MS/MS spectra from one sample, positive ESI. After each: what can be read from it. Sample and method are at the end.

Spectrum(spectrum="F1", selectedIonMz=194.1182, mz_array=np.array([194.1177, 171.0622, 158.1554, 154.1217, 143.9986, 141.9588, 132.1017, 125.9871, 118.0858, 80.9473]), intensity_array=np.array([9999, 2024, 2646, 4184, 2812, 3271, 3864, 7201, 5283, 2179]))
Best ion formula, uncertain: C11H16NO2+. Retention 7.4 min.

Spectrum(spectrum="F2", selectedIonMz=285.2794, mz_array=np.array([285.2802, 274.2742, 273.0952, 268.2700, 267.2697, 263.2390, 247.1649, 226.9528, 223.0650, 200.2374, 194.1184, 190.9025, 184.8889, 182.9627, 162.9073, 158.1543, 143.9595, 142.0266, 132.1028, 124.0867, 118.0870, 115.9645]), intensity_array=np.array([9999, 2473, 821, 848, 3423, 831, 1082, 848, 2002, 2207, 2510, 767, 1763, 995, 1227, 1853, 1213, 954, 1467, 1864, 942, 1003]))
Best ion formula, uncertain: C18H37O2+. Much of the strong signal is not assigned to this ion. Retention 8.8 min.

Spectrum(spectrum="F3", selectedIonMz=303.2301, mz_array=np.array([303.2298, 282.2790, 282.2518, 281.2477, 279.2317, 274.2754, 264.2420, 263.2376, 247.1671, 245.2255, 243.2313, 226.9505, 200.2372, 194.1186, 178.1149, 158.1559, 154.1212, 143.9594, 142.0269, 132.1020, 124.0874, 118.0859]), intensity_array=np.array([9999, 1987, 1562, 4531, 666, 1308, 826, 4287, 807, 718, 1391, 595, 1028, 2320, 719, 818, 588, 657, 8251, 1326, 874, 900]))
The ion is C18H32NaO2+. This ion alone may not settle the call. Much of the strong signal is not assigned to this ion. Retention 7.9 min.

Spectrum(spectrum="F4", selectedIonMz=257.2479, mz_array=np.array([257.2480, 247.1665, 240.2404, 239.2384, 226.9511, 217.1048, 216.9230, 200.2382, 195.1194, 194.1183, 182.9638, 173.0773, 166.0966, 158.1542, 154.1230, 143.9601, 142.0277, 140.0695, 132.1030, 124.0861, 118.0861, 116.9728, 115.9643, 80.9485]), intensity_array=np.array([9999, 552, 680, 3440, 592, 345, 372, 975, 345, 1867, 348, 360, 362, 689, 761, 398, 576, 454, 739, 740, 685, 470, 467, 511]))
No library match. No confident formula. Precursor loses H2O to 239.2384. Retention 8.2 min.

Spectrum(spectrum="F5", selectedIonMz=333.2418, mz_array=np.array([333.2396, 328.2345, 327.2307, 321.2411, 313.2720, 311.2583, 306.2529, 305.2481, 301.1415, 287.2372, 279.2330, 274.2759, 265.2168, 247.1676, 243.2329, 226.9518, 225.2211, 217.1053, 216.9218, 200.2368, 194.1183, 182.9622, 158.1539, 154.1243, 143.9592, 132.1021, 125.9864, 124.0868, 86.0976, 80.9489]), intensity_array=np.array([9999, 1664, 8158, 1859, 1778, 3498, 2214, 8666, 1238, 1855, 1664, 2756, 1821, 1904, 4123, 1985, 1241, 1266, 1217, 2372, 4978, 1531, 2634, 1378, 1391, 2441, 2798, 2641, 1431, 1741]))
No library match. No confident formula. Precursor loses CO to 305.2481, CH2O2 to 287.2372. Fragments with one fitting formula: 86.0976 C5H12N+. Often a marker: 86.0976 (leucine or isoleucine immonium); isomers are possible. Retention 7.8 min.

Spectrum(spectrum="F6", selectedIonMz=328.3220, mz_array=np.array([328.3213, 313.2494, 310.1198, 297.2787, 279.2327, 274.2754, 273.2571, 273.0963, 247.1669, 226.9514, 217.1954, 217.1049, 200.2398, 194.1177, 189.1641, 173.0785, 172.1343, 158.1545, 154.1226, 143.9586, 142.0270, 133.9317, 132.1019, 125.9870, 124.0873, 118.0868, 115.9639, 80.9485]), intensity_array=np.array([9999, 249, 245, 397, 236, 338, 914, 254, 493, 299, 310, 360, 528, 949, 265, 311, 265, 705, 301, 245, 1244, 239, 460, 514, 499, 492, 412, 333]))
Best ion formula, uncertain: C20H42NO2+. Retention 8.0 min.

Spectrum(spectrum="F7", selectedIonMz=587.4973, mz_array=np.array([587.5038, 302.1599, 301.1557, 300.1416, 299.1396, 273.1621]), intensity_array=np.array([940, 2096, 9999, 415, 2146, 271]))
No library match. Formula candidates: C33H67N2O6+ (96% of fragment height). Retention 8.8 min.

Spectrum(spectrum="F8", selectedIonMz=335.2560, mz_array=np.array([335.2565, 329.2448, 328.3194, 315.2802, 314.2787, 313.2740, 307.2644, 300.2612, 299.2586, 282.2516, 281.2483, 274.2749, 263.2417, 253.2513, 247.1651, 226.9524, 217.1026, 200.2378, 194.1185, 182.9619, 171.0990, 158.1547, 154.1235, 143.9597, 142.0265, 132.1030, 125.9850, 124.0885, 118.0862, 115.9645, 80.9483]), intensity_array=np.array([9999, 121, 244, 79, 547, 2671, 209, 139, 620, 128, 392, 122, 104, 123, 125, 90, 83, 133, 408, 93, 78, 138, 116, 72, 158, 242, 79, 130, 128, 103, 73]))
The ion is C19H36NaO3+. This ion alone may not settle the call. Retention 8.1 min.

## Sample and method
Organism: Homo sapiens
Mass spectrometer: maXis
Preparation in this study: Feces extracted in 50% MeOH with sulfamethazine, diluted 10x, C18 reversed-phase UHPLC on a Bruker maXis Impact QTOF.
Material: feces
Method: C18 RP-UHPLC, Bruker maXis Impact
Extract: 50% methanol
Clinical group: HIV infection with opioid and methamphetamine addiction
Treatment: no buffer
Title: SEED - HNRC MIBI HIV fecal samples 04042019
